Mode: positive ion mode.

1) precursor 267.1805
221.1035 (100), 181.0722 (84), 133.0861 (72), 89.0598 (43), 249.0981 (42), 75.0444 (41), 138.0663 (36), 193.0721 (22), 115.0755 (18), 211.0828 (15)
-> Ion C12H27O6+, likely [M+H]+ of C12H26O6; structure open. Retention 223 s.

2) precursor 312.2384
103.0755 (100, C5H11O2+), 267.1806 (38, C12H27O6+ (C2H7N lost)), 295.1293 (22), 147.1018 (17, C7H15O3+), 312.2393 (12, C14H34NO6+ precursor), 117.0547 (12, C5H9O3+), 224.0556 (5), 182.0449 (5), 89.0598 (5, C4H9O2+), 191.1277 (4)
-> Ion C14H34NO6+, likely [M+NH4]+ of C14H30O6; structure open. (p = 0.75). Retention 229 s.

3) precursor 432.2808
89.0598 (100, C4H9O2+), 133.0860 (69), 177.1123 (20, C8H17O4+), 415.2542 (16, C18H39O10+ (NH3 lost)), 87.0442 (5, C4H7O2+), 221.1386 (4)
-> [M+NH4]+ of C18H38O10, probably Nonaethylene glycol, OCCOCCOCCOCCOCCOCCOCCOCCOCCO. Class: Organooxygen compounds. (p = 0.72). Retention 229 s.
Possible structures for C18H38O10 [M+NH4]+ (probability): Nonaethylene glycol, OCCOCCOCCOCCOCCOCCOCCOCCOCCO (72%); other (28%)

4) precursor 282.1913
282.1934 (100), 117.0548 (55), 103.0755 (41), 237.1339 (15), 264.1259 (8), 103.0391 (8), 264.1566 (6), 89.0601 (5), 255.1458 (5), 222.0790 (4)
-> Precursor loses C2H7N to 237.1339. Candidate ion formulas, none certain: C12H28NO6+ 0.74. Assuming C12H28NO6+: fragment formulas: 237.1339 C10H21O6+, 117.0548 C5H9O3+, 103.0755 C5H11O2+, 103.0391 C4H7O3+, 89.0601 C4H9O2+. Retention 231 s.

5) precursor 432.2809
89.0599 (100, C4H9O2+), 133.0861 (68), 177.1124 (20, C8H17O4+), 415.2542 (17, C18H39O10+ (NH3 lost)), 87.0443 (6, C4H7O2+)
-> [M+NH4]+ of C18H38O10, probably Nonaethylene glycol, OCCOCCOCCOCCOCCOCCOCCOCCOCCO. Class: Organooxygen compounds. (p = 0.72). Retention 235 s.
Possible structures for C18H38O10 [M+NH4]+ (probability): Nonaethylene glycol, OCCOCCOCCOCCOCCOCCOCCOCCOCCO (72%); other (28%)

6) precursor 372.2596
117.0547 (100, C5H9O3+), 89.0598 (31, C4H9O2+), 133.0860 (21), 161.0810 (9, C7H13O4+), 355.1966 (8), 177.1123 (5, C8H17O4+), 87.0442 (3), 103.0390 (3)
-> Ion C16H38NO8+, likely [M+NH4]+ of C16H34O8; structure open. (p = 0.89). Retention 243 s.

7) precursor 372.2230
117.0546 (100, C5H9O3+), 89.0598 (30, C4H9O2+), 133.0859 (23), 161.0809 (10, C7H13O4+), 355.1964 (10, C15H31O9+ (NH3 lost)), 177.1122 (5, C8H17O4+)
-> [M+NH4]+ of C15H30O9, probably COC(=O)COCCOCCOCCOCCOCCOCCO. Class: Carboxylic acids and derivatives. (p = 0.73). Retention 243 s.
Possible structures for C15H30O9 [M+NH4]+ (probability): COC(=O)COCCOCCOCCOCCOCCOCCO (73%); O=C(O)CCOCCOCCOCCOCCOCCOCCO (5%); other (22%)

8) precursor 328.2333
103.0754 (100, C5H11O2+), 147.1016 (67, C7H15O3+), 311.2066 (16, C14H31O7+ (NH3 lost)), 89.0598 (13, C4H9O2+), 133.0860 (5), 253.1648 (4, C11H25O6+ (C3H9NO lost)), 99.0805 (3), 87.0442 (3)
-> [M+NH4]+ of C14H30O7; a weak lead is COCCOCCOCCOCCOCCOCCOC or something close to it. Class: Organooxygen compounds. (p = 0.51). Retention 248 s.
Possible structures for C14H30O7 [M+NH4]+ (probability): COCCOCCOCCOCCOCCOCCOC (32%); COCCOCCOCCOCCCOCCOCCO (6%); OCCOCCOCCCOCCCOCCOCCO (5%); other (57%)

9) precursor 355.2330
89.0599 (100, C4H9O2+), 133.0861 (67), 164.0708 (53), 117.0548 (35, C5H9O3+), 182.0816 (29), 99.0806 (23, C6H11O+), 252.1962 (12), 87.0443 (12, C4H7O2+), 124.1124 (11), 337.1255 (10)
-> Ion C16H35O8+, likely [M+H]+ of C16H34O8; structure open. (p = 0.78). Retention 250 s.

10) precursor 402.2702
103.0755 (100, C5H11O2+), 89.0599 (81, C4H9O2+), 133.0861 (59), 147.1017 (40, C7H15O3+), 385.2438 (24, C17H37O9+ (NH3 lost)), 177.1123 (16, C8H17O4+), 117.0547 (13, C5H9O3+), 87.0442 (7, C4H7O2+)
-> [M+NH4]+ of C17H36O9, probably COCCOCCOCCOCCOCCOCCOCCOCCO. Class: Organooxygen compounds. (p = 0.77). Retention 254 s.
Possible structures for C17H36O9 [M+NH4]+ (probability): COCCOCCOCCOCCOCCOCCOCCOCCO (77%); other (23%)

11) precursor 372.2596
103.0755 (100, C5H11O2+), 147.1017 (31, C7H15O3+), 89.0598 (16, C4H9O2+), 355.2332 (11, C16H35O8+ (NH3 lost)), 133.0860 (8), 143.1069 (3), 87.0442 (3)
-> [M+NH4]+ of C16H34O8, probably COCCOCCOCCOCCOCCOCCOCCOC. Class: Organooxygen compounds. (p = 0.79). Retention 265 s.
Possible structures for C16H34O8 [M+NH4]+ (probability): COCCOCCOCCOCCOCCOCCOCCOC (79%); other (21%)

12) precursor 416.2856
89.0599 (100, C4H9O2+), 133.0861 (67), 177.1124 (20, C8H17O4+), 117.0548 (19, C5H9O3+), 399.2612 (9), 147.1017 (9, C7H15O3+), 87.0442 (9, C4H7O2+), 103.0755 (8, C5H11O2+), 283.1754 (7, C12H27O7+), 191.1282 (5, C9H19O4+)
-> Ion C18H42NO9+, likely [M+NH4]+ of C18H38O9; structure open. Class: Organooxygen compounds. (p = 0.79). Retention 268 s.
Possible structures for C18H38O9 [M+NH4]+ (probability): 3,6,9,12,15,18,21,24-octaoxahexacosan-1-ol, CCOCCOCCOCCOCCOCCOCCOCCOCCO (41%); other (59%)

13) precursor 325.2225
103.0755 (100, C5H11O2+), 89.0599 (50, C4H9O2+), 147.1017 (33, C7H15O3+), 133.0861 (28), 87.0443 (26, C4H7O2+), 103.0391 (23, C4H7O3+), 80.0547 (15), 307.1183 (15), 261.1120 (12), 201.0910 (12)
-> Ion C15H33O7+, likely [M+H]+ of C15H32O7; structure open. Class: Organooxygen compounds. (p = 0.86). Retention 289 s.
Possible structures for C15H32O7 [M+H]+ (probability): CCOCCOCCOCCOCCOCCOCCOC (20%); other (80%)

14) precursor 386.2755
103.0755 (100, C5H11O2+), 89.0599 (92, C4H9O2+), 133.0861 (61), 147.1018 (57, C7H15O3+), 103.0391 (57, C4H7O3+), 87.0442 (31, C4H7O2+), 177.1125 (23, C8H17O4+), 117.0548 (19, C5H9O3+), 102.0677 (15), 80.0546 (15)
-> Ion C17H40NO8+, likely [M+NH4]+ of C17H36O8; structure open. Class: Organooxygen compounds. (p = 0.90). Retention 302 s.
Possible structures for C17H36O8 [M+NH4]+ (probability): 1,3-bis[2-[2-(2-methoxyethoxy)ethoxy]ethoxy]propane, COCCOCCOCCOCCCOCCOCCOCCOC (7%); CCOCCOCCOCCOCCOCCOCCOCCOC (7%); other (86%)

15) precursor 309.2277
117.0911 (100, C6H13O2+), 117.0548 (33, C5H9O3+), 175.1331 (19, C9H19O3+), 131.0705 (15, C6H11O3+), 99.0806 (11, C6H11O+), 87.0442 (9, C4H7O2+), 309.2258 (7, C15H33O6+ precursor), 115.0755 (6, C6H11O2+), 291.1240 (6), 89.0599 (4, C4H9O2+)
-> [M+H]+ of C15H32O6; a weak lead is PPG (5), CC(O)COC(C)COC(C)COC(C)COC(C)CO or something close to it. (p = 0.50). Retention 319 s.
Possible structures for C15H32O6 [M+H]+ (probability): OCCCOCCCOCCCOCCCOCCCO (10%); PPG (5), CC(O)COC(C)COC(C)COC(C)COC(C)CO (5%); other (85%)

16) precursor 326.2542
117.0911 (100, C6H13O2+), 309.2276 (37, C15H33O6+ (NH3 lost)), 175.1331 (32, C9H19O3+), 233.1750 (10, C12H25O4+ (C3H11NO2 lost)), 115.0755 (9, C6H11O2+), 99.0806 (6, C6H11O+)
-> [M+NH4]+ of C15H32O6; a weak lead is PPG (5), CC(O)COC(C)COC(C)COC(C)COC(C)CO or something close to it. Class: Organooxygen compounds. (p = 0.57). Retention 329 s.
Possible structures for C15H32O6 [M+NH4]+ (probability): PPG (5), CC(O)COC(C)COC(C)COC(C)COC(C)CO (33%); OCCCOCCCOCCCOCCCOCCCO (22%); CC(O)COCC(C)OCC(C)OCC(C)OCC(C)O (in silico) (6%); CC(O)COC(C)COCC(C)OCC(C)OCC(C)O (4%); CC(O)COCC(C)OC(C)COCC(C)OC(C)CO (3%); other (32%)

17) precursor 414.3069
117.0548 (100, C5H9O3+), 89.0599 (45, C4H9O2+), 103.0755 (33, C5H11O2+), 131.0705 (28, C6H11O3+), 147.1018 (22, C7H15O3+), 161.1175 (10, C8H17O3+), 117.0912 (10, C6H13O2+), 205.1437 (10, C10H21O4+), 133.0861 (8), 87.0443 (8, C4H7O2+)
-> Ion C19H44NO8+, likely [M+NH4]+ of C19H40O8; structure open. (p = 0.79). Retention 344 s.

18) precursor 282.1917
103.0390 (100, C4H7O3+), 89.0597 (65, C4H9O2+), 147.1015 (59, C7H15O3+), 145.1223 (44, C8H17O2+), 163.0965 (42, C7H15O4+), 103.0753 (37, C5H11O2+), 87.0441 (31, C4H7O2+), 265.1646 (22, C12H25O6+ (NH3 lost)), 101.0961 (12, C6H13O+), 165.1121 (10, C7H17O4+)
-> [M+NH4]+ of C12H24O6; best candidate, uncertain: 2-[2-[2-(2-butoxyethoxy)ethoxy]ethoxy]acetic acid, CCCCOCCOCCOCCOCC(=O)O. Class: Carboxylic acids and derivatives. (p = 0.52). Retention 349 s.
Possible structures for C12H24O6 [M+NH4]+ (probability): 2-[2-[2-(2-butoxyethoxy)ethoxy]ethoxy]acetic acid, CCCCOCCOCCOCCOCC(=O)O (52%); other (48%)

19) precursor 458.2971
117.0548 (100, C5H9O3+), 133.0861 (90), 89.0599 (89, C4H9O2+), 103.0755 (42, C5H11O2+), 87.0443 (33, C4H7O2+), 131.0705 (32, C6H11O3+), 147.1018 (29, C7H15O3+), 117.0911 (23, C6H13O2+), 99.0806 (23, C6H11O+), 191.1280 (20, C9H19O4+)
-> Ion C20H44NO10+, likely [M+NH4]+ of C20H40O10; structure open. (p = 0.81). Retention 354 s.

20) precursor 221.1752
89.0598 (100, C4H9O2+), 101.0962 (12, C6H13O+), 145.1224 (10, C8H17O2+ (C3H8O2 lost)), 87.0442 (5, C4H7O2+), 83.0857 (4, C6H11+)
-> [M+H]+ of C11H24O4; best candidate, uncertain: 1-[2-(2-butoxyethoxy)ethoxy]propan-2-ol, CCCCOCCOCCOCC(C)O. Class: Organooxygen compounds. (p = 0.62). Retention 358 s.
Possible structures for C11H24O4 [M+H]+ (probability): 1-[2-(2-butoxyethoxy)ethoxy]propan-2-ol, CCCCOCCOCCOCC(C)O (62%); 3-[2-(2-butoxyethoxy)ethoxy]propan-1-ol, CCCCOCCOCCOCCCO (13%); 1-[2-(2-butoxyethoxy)ethoxy]propan-1-ol, CCCCOCCOCCOC(O)CC (8%); other (17%)

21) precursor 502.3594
89.0599 (100, C4H9O2+), 177.1124 (36, C8H17O4+), 133.0861 (34), 87.0443 (16, C4H7O2+), 131.0705 (10, C6H11O3+), 103.0392 (10, C4H7O3+), 117.0912 (8, C6H13O2+), 235.1544 (6, C11H23O5+), 117.0548 (5, C5H9O3+), 195.1231 (4, C8H19O5+)
-> Ion C23H52NO10+, likely [M+NH4]+ of C23H48O10; structure open. Class: Organooxygen compounds. (p = 0.90). Retention 368 s.
Possible structures for C23H48O10 [M+NH4]+ (probability): CC(CO)OCC(C)OCC(C)OCC(C)OCC(C)OCCOCCOCCOCCO (in silico) (9%); CC(O)COC(C)COC(C)COC(C)COC(C)COCCOCCOCCOCCO (in silico) (8%); other (83%)

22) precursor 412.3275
117.0912 (100, C6H13O2+), 175.1331 (53, C9H19O3+), 367.2696 (35, C18H39O7+ (C2H7N lost)), 233.1752 (13), 115.0756 (10, C6H11O2+), 131.0704 (6, C6H11O3+), 99.0806 (6, C6H11O+), 89.0598 (4), 251.1854 (4), 101.0962 (4)
-> Best ion formula, uncertain: C20H46NO7+. (p = 0.59). Retention 371 s.
Possible structures for C20H42O7 [M+NH4]+ (probability): CCOCC(C)OCC(C)OCC(C)OCC(C)OCC(C)OCC(C)O (32%); CCOC(C)COC(C)COC(C)COC(C)COC(C)COC(C)CO (15%); other (53%)

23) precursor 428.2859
131.0705 (100, C6H11O3+), 145.0861 (18, C7H13O3+), 89.0599 (11, C4H9O2+), 117.0548 (6, C5H9O3+), 87.0442 (6, C4H7O2+), 175.0968 (6, C8H15O4+), 133.0860 (4), 103.0755 (4, C5H11O2+), 117.0912 (4, C6H13O2+), 189.1124 (3)
-> Ion C19H42NO9+, likely [M+NH4]+ of C19H38O9; structure open. (p = 0.84). Retention 373 s.
Possible structures for C19H38O9 [M+NH4]+ (probability): COC(=O)CCOCCOCCOCCOCCOCCOCCOC(C)C (18%); CCOCCOCCOCCOCCOCCOCCOCCC(=O)OCC (14%); other (68%)

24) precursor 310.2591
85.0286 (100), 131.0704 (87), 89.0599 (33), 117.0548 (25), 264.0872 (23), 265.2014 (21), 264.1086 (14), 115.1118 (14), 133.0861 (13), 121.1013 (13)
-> Precursor loses C2H7N to 265.2014. By mass alone: 89.0599 C4H9O2+, 85.0286 C4H5O2+. Retention 387 s.

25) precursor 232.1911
106.0864 (100, C4H12NO2+), 88.0758 (95, C4H10NO+), 171.1382 (57, C10H19O2+ (C2H7NO lost)), 232.1910 (21, C12H26NO3+ precursor), 214.1805 (4, C12H24NO2+ (H2O lost)), 127.1119 (3), 109.1013 (3)
-> [M+H]+ of C12H25NO3, probably N,N-bis(2-hydroxyethyl)octanamide, CCCCCCCC(=O)N(CCO)CCO. Class: Fatty Acyls. (p = 0.78). Retention 389 s.
Possible structures for C12H25NO3 [M+H]+ (probability): N,N-bis(2-hydroxyethyl)octanamide, CCCCCCCC(=O)N(CCO)CCO (78%); other (22%)

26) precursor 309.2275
89.0599 (100, C4H9O2+), 101.0962 (40, C6H13O+), 263.0821 (35), 291.1962 (33), 145.1225 (25, C8H17O2+), 245.1541 (22), 273.1854 (20), 291.1597 (19), 83.0858 (19, C6H11+), 203.1070 (18)
-> Best ion formula, uncertain: C15H33O6+. (p = 0.56). Retention 391 s.

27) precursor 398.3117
131.0704 (100, C6H11O3+), 164.0708 (28), 196.0970 (26), 117.0548 (15, C5H9O3+), 89.0599 (10, C4H9O2+), 115.0755 (8, C6H11O2+), 101.0598 (7, C5H9O2+), 189.1487 (6, C10H21O3+), 103.0754 (5, C5H11O2+), 101.0962 (5, C6H13O+)
-> Best ion formula, uncertain: C19H44NO7+. This spectrum alone may not be enough to confirm it. (p = 0.60). Retention 395 s.
Possible structures for C19H40O7 [M+NH4]+ (probability): CCCCOCCOCCOCCOCCOCCOCCOCCC (13%); other (87%)

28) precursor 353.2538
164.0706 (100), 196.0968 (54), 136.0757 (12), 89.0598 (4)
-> The ion is C17H37O7+. A better scan would help confirm this. Some main peaks are unassigned, so the spectrum may be mixed. Retention 396 s.

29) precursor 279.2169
87.0806 (100, C5H11O+), 145.1224 (94, C8H17O2+), 279.2172 (23, C14H31O5+ precursor), 85.0650 (21, C5H9O+), 203.1643 (16, C11H23O3+ (C3H8O2 lost)), 117.0911 (14, C6H13O2+), 143.1068 (12, C8H15O2+), 103.0754 (11, C5H11O2+), 127.1118 (8, C8H15O+), 261.1494 (7)
-> [M+H]+ of C14H30O5; a weak lead is CCOCC(C)OCC(C)OCC(C)OCC(C)O or something close to it. Class: Organooxygen compounds. (p = 0.50). Retention 397 s.
Possible structures for C14H30O5 [M+H]+ (probability): CCOCC(C)OCC(C)OCC(C)OCC(C)O (37%); 2-[2-[2-(2-ethoxypropoxy)propoxy]propoxy]propan-1-ol, CCOC(C)COC(C)COC(C)COC(C)CO (11%); other (52%)

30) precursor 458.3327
89.0598 (100, C4H9O2+), 145.1225 (40, C8H17O2+), 101.0962 (33, C6H13O+), 189.1487 (20, C10H21O3+), 133.0860 (19), 117.0911 (15, C6H13O2+), 177.1124 (8, C8H17O4+), 83.0857 (8, C6H11+), 87.0442 (8, C4H7O2+), 441.3064 (5, C21H45O9+ (NH3 lost))
-> Best ion formula, uncertain: C21H48NO9+. (p = 0.68). Retention 409 s.

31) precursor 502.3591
89.0599 (100, C4H9O2+), 145.1225 (38, C8H17O2+), 101.0962 (27, C6H13O+), 133.0861 (20), 189.1487 (15, C10H21O3+), 117.0912 (14, C6H13O2+), 177.1125 (10, C8H17O4+), 87.0443 (8, C4H7O2+), 83.0858 (8, C6H11+), 103.0756 (4)
-> Best ion formula, uncertain: C23H52NO10+. Another ion of the same compound would help confirm this. (p = 0.88). Retention 416 s.

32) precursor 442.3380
117.0912 (100, C6H13O2+), 175.1332 (46, C9H19O3+), 233.1751 (14, C12H25O4+), 115.0756 (12, C6H11O2+), 425.3115 (10, C21H45O8+ (NH3 lost)), 131.0705 (6, C6H11O3+), 99.0806 (5, C6H11O+), 101.0963 (4, C6H13O+)
-> [M+NH4]+ of C21H44O8; best candidate, uncertain: PPG (7), CC(O)COC(C)COC(C)COC(C)COC(C)COC(C)COC(C)CO. (p = 0.67). Retention 416 s.
Possible structures for C21H44O8 [M+NH4]+ (probability): PPG (7), CC(O)COC(C)COC(C)COC(C)COC(C)COC(C)COC(C)CO (67%); CC(O)COCC(C)OCC(C)OCC(C)OCC(C)OCC(C)OCC(C)O (4%); other (29%)

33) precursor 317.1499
257.1289 (100, C15H17N2O2+ (C2H4O2 lost)), 285.1239 (64, C16H17N2O3+ (CH4O lost)), 229.1344 (17, C14H17N2O+ (C3H4O3 lost)), 243.1136 (15, C14H15N2O2+ (C3H6O2 lost)), 317.1483 (10, C17H21N2O4+ precursor), 198.1855 (5), 240.1023 (4, C15H14NO2+ (C2H7NO2 lost)), 212.1076 (4, C14H14NO+), 228.0884 (3)
-> Ion C17H21N2O4+, likely [M+H]+ of C17H20N2O4; structure open. (p = 0.84). Retention 418 s.

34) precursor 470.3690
117.0912 (100, C6H13O2+), 175.1332 (55, C9H19O3+), 233.1752 (20, C12H25O4+), 425.3117 (17, C21H45O8+ (C2H7N lost)), 115.0756 (13, C6H11O2+), 99.0805 (6, C6H11O+), 117.0547 (4, C5H9O3+), 101.0961 (4), 251.1858 (4), 131.0706 (4)
-> Ion C23H52NO8+, likely [M+NH4]+ of C23H48O8; structure open. A better scan would help confirm this. (p = 0.88). Retention 419 s.
Possible structures for C23H48O8 [M+NH4]+ (probability): CCOC(C)COC(C)COC(C)COC(C)COC(C)COC(C)COC(C)CO (19%); CCOCC(C)OCC(C)OCC(C)OCC(C)OCC(C)OCC(C)OCC(C)O (18%); other (63%)

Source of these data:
Source given for the study: environmental samples
Acquired on: Q Exactive
Material: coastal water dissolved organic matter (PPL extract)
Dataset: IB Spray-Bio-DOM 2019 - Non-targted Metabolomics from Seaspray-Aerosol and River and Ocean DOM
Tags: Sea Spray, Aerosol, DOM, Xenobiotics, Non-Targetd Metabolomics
